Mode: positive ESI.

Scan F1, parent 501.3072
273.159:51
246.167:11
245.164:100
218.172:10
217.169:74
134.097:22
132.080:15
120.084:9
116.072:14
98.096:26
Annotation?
By mass alone: 134.097 C9H12N+, 98.096 C6H12N+. Retention 271 s.

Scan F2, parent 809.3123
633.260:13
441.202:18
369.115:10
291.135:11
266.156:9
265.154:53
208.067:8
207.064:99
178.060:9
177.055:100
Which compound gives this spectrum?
Tentative composition C41H49N2O15+. Confidence 0.85. Retention 272 s.
Fragment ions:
m/z 633.260 C38H37N2O7+
m/z 441.202 C24H29N2O6+
m/z 369.115 C12H21N2O11+
m/z 291.135 C15H19N2O4+
m/z 265.154 C14H21N2O3+
m/z 207.064 C11H11O4+
m/z 177.055 C10H9O3+

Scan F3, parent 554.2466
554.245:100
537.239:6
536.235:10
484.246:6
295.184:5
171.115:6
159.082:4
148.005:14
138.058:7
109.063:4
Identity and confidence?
Mass differences fit H2O to 536.235. Retention 274 s.

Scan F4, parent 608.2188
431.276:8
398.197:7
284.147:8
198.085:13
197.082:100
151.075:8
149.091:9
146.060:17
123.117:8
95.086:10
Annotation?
Tentative composition C25H38NO16+. Confidence 0.52. Retention 278 s.
Fragment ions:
m/z 398.197 C23H28NO5+
m/z 197.082 C10H13O4+
m/z 151.075 C9H11O2+
m/z 146.060 C9H8NO+
m/z 123.117 C9H15+
m/z 95.086 C7H11+

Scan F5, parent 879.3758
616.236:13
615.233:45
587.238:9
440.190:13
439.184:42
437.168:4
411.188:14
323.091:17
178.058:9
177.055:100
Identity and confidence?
Likely formula C48H54N4O12 ([M+H]+, ion C48H55N4O12+). Confidence 0.74. Retention 279 s.
Fragment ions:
m/z 177.055 C10H9O3+

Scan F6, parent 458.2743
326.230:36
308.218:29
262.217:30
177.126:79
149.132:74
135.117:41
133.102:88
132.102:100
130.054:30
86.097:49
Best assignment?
By mass alone: 149.132 C11H17+, 135.117 C10H15+, 133.102 C10H13+, 132.102 C6H14NO2+, 86.097 C5H12N+. Commonly read as 86.097 (leucine or isoleucine immonium), though other structures fit. Retention 280 s.

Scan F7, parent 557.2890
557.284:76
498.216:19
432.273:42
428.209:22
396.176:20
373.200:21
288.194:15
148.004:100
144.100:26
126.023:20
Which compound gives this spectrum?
Tentative composition C25H46N2NaO8S+. This ion alone may not settle the call. Confidence 0.72. Retention 280 s.
Fragment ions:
m/z 557.284 C25H46N2NaO8S+ precursor
m/z 498.216 C22H37NNaO8S+ (loss of C3H9N)
m/z 396.176 C18H29NaO8+•
m/z 148.004 C2H7NNaO3S+
m/z 126.023 C2H8NO3S+

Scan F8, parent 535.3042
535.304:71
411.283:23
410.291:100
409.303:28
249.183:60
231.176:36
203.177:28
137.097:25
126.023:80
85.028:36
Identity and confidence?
Likely formula C25H46N2O8S ([M+H]+, ion C25H47N2O8S+). Confidence 0.76. Retention 281 s.
Fragment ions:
m/z 535.304 C25H47N2O8S+ precursor
m/z 411.283 C22H39N2O5+
m/z 85.028 C4H5O2+
Ranked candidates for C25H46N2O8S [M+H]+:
C[N+](C)(C)CC(CC(=O)[O-])OC(=O)CCCCCCCC=CCCCCCC(=O)NCCS(=O)(=O)O (in silico) 0.22
something else 0.78

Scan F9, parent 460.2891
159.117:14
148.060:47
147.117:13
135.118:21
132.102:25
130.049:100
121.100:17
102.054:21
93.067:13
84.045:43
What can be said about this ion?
Tentative composition C23H42NO8+. Confidence 0.56. Retention 281 s.
Fragment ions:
m/z 159.117 C12H15+
m/z 147.117 C11H15+

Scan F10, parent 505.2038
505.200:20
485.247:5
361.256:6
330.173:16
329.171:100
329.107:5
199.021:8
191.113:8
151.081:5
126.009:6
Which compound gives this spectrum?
Likely formula C24H34O10 ([M+Na]+, ion C24H34NaO10+). This ion alone may not settle the call. Confidence 0.85. Retention 287 s.
Fragment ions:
m/z 505.200 C24H34NaO10+ precursor
m/z 329.171 C18H26NaO4+
m/z 199.021 C6H8NaO6+

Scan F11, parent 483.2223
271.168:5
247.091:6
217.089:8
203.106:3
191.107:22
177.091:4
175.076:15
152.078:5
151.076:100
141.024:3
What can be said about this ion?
Likely formula C24H34O10 ([M+H]+, ion C24H35O10+). Confidence 0.89. Retention 287 s.
Fragment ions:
m/z 271.168 C18H23O2+
m/z 191.107 C12H15O2+
m/z 175.076 C11H11O2+
m/z 151.076 C9H11O2+

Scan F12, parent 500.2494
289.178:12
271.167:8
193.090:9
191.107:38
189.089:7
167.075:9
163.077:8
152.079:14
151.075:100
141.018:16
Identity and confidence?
Tentative composition C24H38NO10+. This ion alone may not settle the call. Confidence 0.81. Retention 287 s.
Fragment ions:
m/z 289.178 C18H25O3+
m/z 191.107 C12H15O2+
m/z 151.075 C9H11O2+
m/z 141.018 C6H5O4+

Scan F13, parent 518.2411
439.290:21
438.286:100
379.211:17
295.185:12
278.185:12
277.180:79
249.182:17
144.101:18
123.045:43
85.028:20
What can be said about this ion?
Likely formula C24H39NO9S ([M+H]+, ion C24H40NO9S+). Confidence 0.79. Retention 288 s.
Fragment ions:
m/z 438.286 C24H40NO6+ (loss of SO3)
m/z 379.211 C21H31O6+
m/z 277.180 C17H25O3+
m/z 144.101 C7H14NO2+
m/z 123.045 C7H7O2+
m/z 85.028 C4H5O2+
Ranked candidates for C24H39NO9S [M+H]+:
C[N+](C)(C)CC(CC(=O)[O-])OC(=O)CCCCCCCCCCc1cc(O)cc(OS(=O)(=O)O)c1 (in silico) 0.22
something else 0.78

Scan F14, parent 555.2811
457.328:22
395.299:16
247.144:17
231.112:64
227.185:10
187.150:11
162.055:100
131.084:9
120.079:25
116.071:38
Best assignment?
Likely formula C29H38N4O7 ([M+H]+, ion C29H39N4O7+). This scan alone may not settle the call. Confidence 0.81. Retention 291 s.
Fragment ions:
m/z 247.144 C14H19N2O2+
m/z 231.112 C13H15N2O2+
m/z 162.055 C9H8NO2+
m/z 116.071 C5H10NO2+
Ranked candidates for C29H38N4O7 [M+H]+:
CC(C)CC(N)C(=O)NC(C(=O)NC(Cc1ccccc1)C(=O)N1CCCC1C(=O)O)C(O)c1ccc(O)cc1 (in silico) 0.11
something else 0.89

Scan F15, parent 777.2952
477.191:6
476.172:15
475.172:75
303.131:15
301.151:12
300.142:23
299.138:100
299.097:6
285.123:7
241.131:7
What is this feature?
Likely formula C39H44N4O13 ([M+H]+, ion C39H45N4O13+). Confidence 0.71. Retention 292 s.
Fragment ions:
m/z 476.172 C27H26NO7+
m/z 475.172 C23H27N2O9+
m/z 299.138 C17H19N2O3+
m/z 285.123 C16H17N2O3+

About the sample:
Species: Mus musculus
Instrument: maXis
Preparation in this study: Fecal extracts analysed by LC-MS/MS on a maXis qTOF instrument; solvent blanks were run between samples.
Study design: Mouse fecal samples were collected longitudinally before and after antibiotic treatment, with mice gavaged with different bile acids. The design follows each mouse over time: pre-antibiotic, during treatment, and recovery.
Method: maXis qTOF, LC-MS/MS
Time: week 1
Treatment: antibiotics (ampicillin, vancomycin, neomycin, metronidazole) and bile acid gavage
Material: feces
Project: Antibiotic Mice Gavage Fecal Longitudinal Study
